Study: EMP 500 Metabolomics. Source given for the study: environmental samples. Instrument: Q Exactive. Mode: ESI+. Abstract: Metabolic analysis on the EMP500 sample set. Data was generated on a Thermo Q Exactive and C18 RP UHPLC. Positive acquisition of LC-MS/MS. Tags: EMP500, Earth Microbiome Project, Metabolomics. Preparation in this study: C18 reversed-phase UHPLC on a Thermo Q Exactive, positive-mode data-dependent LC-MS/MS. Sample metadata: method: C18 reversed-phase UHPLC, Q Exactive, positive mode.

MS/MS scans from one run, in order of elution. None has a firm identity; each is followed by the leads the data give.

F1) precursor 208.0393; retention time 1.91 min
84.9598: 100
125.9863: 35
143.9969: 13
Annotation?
Likely inorganic or metal-containing ion.

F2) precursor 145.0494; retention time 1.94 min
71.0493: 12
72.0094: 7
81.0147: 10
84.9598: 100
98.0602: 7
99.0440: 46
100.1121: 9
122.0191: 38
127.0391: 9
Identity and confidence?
The ion is C6H9O4+. Some main peaks are unassigned, so the spectrum may be mixed.

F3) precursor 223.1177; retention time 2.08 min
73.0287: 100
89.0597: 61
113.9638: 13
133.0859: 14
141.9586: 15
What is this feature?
[M+H]+ of C9H18O6; a weak lead is 2-[2-[2-(2-hydroxyethoxy)ethoxy]ethoxy]ethyl formate, O=COCCOCCOCCOCCO or something close to it. Class: Carboxylic acids and derivatives.
Peak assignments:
- 133.0859: C6H13O3+ loss of C3H6O3
- 89.0597: C4H9O2+
- 73.0287: C3H5O2+
Candidates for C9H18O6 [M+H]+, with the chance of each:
- 2-[2-[2-(2-hydroxyethoxy)ethoxy]ethoxy]ethyl formate, O=COCCOCCOCCOCCO: 44%
- not listed: 56%
